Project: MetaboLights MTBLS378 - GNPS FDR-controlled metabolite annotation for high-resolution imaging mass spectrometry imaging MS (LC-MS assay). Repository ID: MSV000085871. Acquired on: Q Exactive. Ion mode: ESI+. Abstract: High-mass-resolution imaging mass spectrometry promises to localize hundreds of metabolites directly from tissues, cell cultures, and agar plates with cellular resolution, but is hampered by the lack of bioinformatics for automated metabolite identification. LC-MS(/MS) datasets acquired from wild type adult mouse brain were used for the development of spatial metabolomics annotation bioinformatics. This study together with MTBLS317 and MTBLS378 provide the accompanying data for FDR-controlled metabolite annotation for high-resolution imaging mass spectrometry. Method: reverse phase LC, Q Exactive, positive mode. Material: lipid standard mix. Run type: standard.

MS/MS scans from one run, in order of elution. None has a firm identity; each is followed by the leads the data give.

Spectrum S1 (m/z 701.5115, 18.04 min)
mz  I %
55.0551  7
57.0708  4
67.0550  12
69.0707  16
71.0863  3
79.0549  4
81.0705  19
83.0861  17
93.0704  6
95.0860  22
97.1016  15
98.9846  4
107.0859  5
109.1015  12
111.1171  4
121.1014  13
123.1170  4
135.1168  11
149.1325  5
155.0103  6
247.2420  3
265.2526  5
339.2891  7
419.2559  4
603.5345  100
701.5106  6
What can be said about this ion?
Composition C39H74O8P+; not identified further. Likely class: Glycerophospholipids.
Assigned peaks: m/z 701.5106 C39H74O8P+ (precursor) | m/z 419.2559 C21H40O6P+ | m/z 155.0103 C3H8O5P+ | m/z 149.1325 C11H17+ | m/z 135.1168 C10H15+ | m/z 121.1014 C9H13+ | m/z 111.1171 C8H15+ | m/z 109.1015 C8H13+ | m/z 107.0859 C8H11+ | m/z 98.9846 H4O4P+ | m/z 97.1016 C7H13+ | m/z 95.0860 C7H11+ | m/z 93.0704 C7H9+ | m/z 83.0861 C6H11+ | m/z 81.0705 C6H9+ | m/z 69.0707 C5H9+ | m/z 67.0550 C5H7+ | m/z 57.0708 C4H9+ | m/z 55.0551 C4H7+

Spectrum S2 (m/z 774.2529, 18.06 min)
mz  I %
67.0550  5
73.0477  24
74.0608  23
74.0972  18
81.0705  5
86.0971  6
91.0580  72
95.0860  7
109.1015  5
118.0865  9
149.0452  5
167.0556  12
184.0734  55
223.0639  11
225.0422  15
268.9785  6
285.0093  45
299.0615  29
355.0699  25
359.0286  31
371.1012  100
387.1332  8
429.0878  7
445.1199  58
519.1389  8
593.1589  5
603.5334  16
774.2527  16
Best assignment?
Fragments with one fitting formula: 149.0452 C5H9O5+, 118.0865 C5H12NO2+, 95.0860 C7H11+, 86.0971 C5H12N+, 74.0972 C4H12N+, 74.0608 C3H8NO+, 67.0550 C5H7+.

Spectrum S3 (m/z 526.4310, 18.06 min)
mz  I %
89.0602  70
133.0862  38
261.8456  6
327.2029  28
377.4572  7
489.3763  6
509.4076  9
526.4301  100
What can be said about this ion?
Losses from the precursor: NH3 to 509.4076. Fragments with one fitting formula: 133.0862 C6H13O3+, 89.0602 C4H9O2+. Commonly read as 133.0862 (polyethylene glycol unit), 89.0602 (polyethylene glycol unit), though other structures fit.

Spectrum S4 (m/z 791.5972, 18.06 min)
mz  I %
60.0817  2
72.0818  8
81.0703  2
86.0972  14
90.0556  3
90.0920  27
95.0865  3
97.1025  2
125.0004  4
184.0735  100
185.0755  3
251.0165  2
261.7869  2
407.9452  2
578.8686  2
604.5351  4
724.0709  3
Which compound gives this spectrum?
Fragments with one fitting formula: 90.0920 C4H12NO+, 86.0972 C5H12N+.

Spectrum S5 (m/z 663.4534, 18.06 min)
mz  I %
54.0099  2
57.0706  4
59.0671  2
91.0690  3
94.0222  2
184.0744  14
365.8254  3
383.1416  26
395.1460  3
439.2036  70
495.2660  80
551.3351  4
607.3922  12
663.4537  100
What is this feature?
[M+H]+ of C42H63O4P; probably Tris(2,4-di-tert-butylphenyl)phosphate, CC(C)(C)c1ccc(OP(=O)(Oc2ccc(C(C)(C)C)cc2C(C)(C)C)Oc2ccc(C(C)(C)C)cc2C(C)(C)C)c(C(C)(C)C)c1 or a near isomer.
Assigned peaks: m/z 663.4537 C42H64O4P+ (precursor) | m/z 607.3922 C38H56O4P+ (C4H8 lost) | m/z 495.2660 C30H40O4P+ | m/z 439.2036 C26H32O4P+ | m/z 383.1416 C22H24O4P+ | m/z 57.0706 C4H9+
Chance of each structure for C42H63O4P [M+H]+: Tris(2,4-di-tert-butylphenyl)phosphate, CC(C)(C)c1ccc(OP(=O)(Oc2ccc(C(C)(C)C)cc2C(C)(C)C)Oc2ccc(C(C)(C)C)cc2C(C)(C)C)c(C(C)(C)C)c1 0.42 | tris(3,5-ditert-butylphenyl) phosphate, CC(C)(C)c1cc(OP(=O)(Oc2cc(C(C)(C)C)cc(C(C)(C)C)c2)Oc2cc(C(C)(C)C)cc(C(C)(C)C)c2)cc(C(C)(C)C)c1 0.03 | other 0.55

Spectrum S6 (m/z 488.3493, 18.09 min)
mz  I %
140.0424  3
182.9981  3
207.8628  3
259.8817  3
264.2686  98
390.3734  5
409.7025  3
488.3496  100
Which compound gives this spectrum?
A weak lead: CerP 26:1;O2, C26H52NO6P, [M+H-H2O]+.
Assigned peaks: m/z 488.3496 C26H51NO5P+ (precursor) | m/z 390.3734 C26H48NO+ (H3PO4 lost) | m/z 264.2686 C18H34N+

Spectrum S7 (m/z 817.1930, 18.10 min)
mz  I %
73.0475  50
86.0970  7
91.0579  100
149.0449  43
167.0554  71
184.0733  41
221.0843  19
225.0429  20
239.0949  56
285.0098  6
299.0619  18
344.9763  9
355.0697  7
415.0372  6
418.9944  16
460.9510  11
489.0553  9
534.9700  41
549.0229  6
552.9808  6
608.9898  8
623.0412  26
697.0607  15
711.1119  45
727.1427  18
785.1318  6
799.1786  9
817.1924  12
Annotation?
Reads as siloxane background ion.

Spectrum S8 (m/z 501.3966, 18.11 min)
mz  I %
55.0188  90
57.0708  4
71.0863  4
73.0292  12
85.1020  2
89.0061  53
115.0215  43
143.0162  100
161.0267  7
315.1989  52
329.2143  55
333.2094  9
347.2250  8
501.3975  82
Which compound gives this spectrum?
Best ion formula, uncertain: C29H57O4S+.
Assigned peaks: m/z 501.3975 C29H57O4S+ (precursor) | m/z 315.1989 C17H31O3S+ | m/z 161.0267 C6H9O3S+ | m/z 143.0162 C6H7O2S+ | m/z 115.0215 C5H7OS+ | m/z 89.0061 C3H5OS+ | m/z 73.0292 C3H5O2+ | m/z 57.0708 C4H9+ | m/z 55.0188 C3H3O+
Chance of each structure: CCCCCCCCCCCCCCOC(=O)CC[S+](CC)CC(=O)OCC(CC)CCCC as [M]+ 0.05 | 3-(3-oxo-3-tricosoxypropyl)sulfanylpropanoic acid, CCCCCCCCCCCCCCCCCCCCCCCOC(=O)CCSCCC(=O)O as [M+H]+ 0.04 | 2-(1-dodecoxy-1-oxopentadecan-3-yl)sulfanylacetic acid, CCCCCCCCCCCCOC(=O)CC(CCCCCCCCCCCC)SCC(=O)O as [M+H]+ 0.03 | other 0.88

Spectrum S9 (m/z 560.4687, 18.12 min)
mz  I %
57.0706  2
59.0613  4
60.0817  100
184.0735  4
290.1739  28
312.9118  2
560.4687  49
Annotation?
Fragments with one fitting formula: 60.0817 C3H10N+. Formula candidates: C35H62NO4+ 0.21.

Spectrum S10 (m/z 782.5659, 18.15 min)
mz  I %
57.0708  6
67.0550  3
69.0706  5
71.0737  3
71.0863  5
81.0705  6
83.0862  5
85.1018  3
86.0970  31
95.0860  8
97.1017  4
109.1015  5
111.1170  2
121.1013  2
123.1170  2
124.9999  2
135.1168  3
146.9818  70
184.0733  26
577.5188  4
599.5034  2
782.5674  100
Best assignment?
Ion C42H82NNaO8P+, likely [M+Na]+ of C42H82NO8P; structure open. Likely class: Glycerophospholipids.
Assigned peaks: m/z 782.5674 C42H82NNaO8P+ (precursor) | m/z 577.5188 C35H70NaO4+ | m/z 146.9818 C2H5NaO4P+ | m/z 109.1015 C8H13+ | m/z 97.1017 C7H13+ | m/z 95.0860 C7H11+ | m/z 86.0970 C5H12N+ | m/z 85.1018 C6H13+ | m/z 83.0862 C6H11+ | m/z 81.0705 C6H9+ | m/z 71.0863 C5H11+ | m/z 69.0706 C5H9+ | m/z 67.0550 C5H7+ | m/z 57.0708 C4H9+

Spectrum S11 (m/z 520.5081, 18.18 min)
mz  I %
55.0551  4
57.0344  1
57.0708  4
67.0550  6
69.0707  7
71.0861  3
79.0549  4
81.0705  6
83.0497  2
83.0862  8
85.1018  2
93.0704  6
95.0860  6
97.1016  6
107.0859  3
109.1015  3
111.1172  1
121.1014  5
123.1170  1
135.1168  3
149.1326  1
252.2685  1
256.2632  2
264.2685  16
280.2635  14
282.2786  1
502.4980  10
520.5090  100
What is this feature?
Composition C34H66NO2+; not identified further.
Assigned peaks: m/z 520.5090 C34H66NO2+ (precursor) | m/z 149.1326 C11H17+ | m/z 135.1168 C10H15+ | m/z 123.1170 C9H15+ | m/z 121.1014 C9H13+ | m/z 111.1172 C8H15+ | m/z 109.1015 C8H13+ | m/z 107.0859 C8H11+ | m/z 97.1016 C7H13+ | m/z 95.0860 C7H11+ | m/z 93.0704 C7H9+ | m/z 85.1018 C6H13+ | m/z 83.0862 C6H11+ | m/z 83.0497 C5H7O+ | m/z 81.0705 C6H9+ | m/z 79.0549 C6H7+ | m/z 71.0861 C5H11+ | m/z 69.0707 C5H9+ | m/z 67.0550 C5H7+ | m/z 57.0708 C4H9+ | m/z 57.0344 C3H5O+ | m/z 55.0551 C4H7+

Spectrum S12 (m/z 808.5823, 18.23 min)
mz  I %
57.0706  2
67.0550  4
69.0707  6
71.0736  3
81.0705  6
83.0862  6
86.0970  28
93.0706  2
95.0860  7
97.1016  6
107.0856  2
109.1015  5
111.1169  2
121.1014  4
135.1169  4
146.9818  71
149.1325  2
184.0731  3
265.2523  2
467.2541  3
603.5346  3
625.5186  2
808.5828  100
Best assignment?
Ion C44H84NNaO8P+, likely [M+Na]+ of C44H84NO8P; structure open. Likely class: Glycerophospholipids.
Assigned peaks: m/z 808.5828 C44H84NNaO8P+ (precursor) | m/z 146.9818 C2H5NaO4P+ | m/z 135.1169 C10H15+ | m/z 121.1014 C9H13+ | m/z 109.1015 C8H13+ | m/z 97.1016 C7H13+ | m/z 95.0860 C7H11+ | m/z 86.0970 C5H12N+ | m/z 83.0862 C6H11+ | m/z 81.0705 C6H9+ | m/z 69.0707 C5H9+ | m/z 67.0550 C5H7+

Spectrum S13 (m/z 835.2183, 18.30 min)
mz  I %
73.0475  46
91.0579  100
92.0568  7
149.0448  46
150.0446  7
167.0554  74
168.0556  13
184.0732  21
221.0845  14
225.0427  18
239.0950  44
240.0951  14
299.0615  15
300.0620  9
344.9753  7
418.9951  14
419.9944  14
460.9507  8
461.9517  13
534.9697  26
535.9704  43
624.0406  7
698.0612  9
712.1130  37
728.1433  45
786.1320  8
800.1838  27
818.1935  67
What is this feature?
Losses from the precursor: NH3 to 818.1935, H2O + NH3 to 800.1838. Fragments with one fitting formula: 168.0556 C10H6N3+.

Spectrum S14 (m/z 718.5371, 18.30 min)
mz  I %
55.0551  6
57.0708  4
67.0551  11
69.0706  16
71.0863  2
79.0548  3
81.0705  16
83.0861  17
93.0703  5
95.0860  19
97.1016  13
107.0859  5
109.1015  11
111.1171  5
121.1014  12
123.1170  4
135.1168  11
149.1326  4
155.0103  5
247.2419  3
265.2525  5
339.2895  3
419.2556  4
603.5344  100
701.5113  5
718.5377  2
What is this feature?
Composition C39H77NO8P+; not identified further. Likely class: Glycerophospholipids.
Assigned peaks: m/z 718.5377 C39H77NO8P+ (precursor) | m/z 155.0103 C3H8O5P+ | m/z 149.1326 C11H17+ | m/z 135.1168 C10H15+ | m/z 121.1014 C9H13+ | m/z 111.1171 C8H15+ | m/z 109.1015 C8H13+ | m/z 107.0859 C8H11+ | m/z 97.1016 C7H13+ | m/z 95.0860 C7H11+ | m/z 93.0703 C7H9+ | m/z 83.0861 C6H11+ | m/z 81.0705 C6H9+ | m/z 69.0706 C5H9+ | m/z 67.0551 C5H7+ | m/z 57.0708 C4H9+ | m/z 55.0551 C4H7+

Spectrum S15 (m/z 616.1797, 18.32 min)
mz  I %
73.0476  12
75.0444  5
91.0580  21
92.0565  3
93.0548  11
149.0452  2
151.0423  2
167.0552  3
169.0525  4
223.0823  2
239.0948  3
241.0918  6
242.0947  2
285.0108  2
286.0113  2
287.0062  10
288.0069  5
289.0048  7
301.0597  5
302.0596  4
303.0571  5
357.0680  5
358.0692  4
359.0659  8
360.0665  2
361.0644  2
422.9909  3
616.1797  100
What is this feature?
Fragments with one fitting formula: 149.0452 C5H9O5+, 93.0548 C3H9O3+, 75.0444 C3H7O2+.
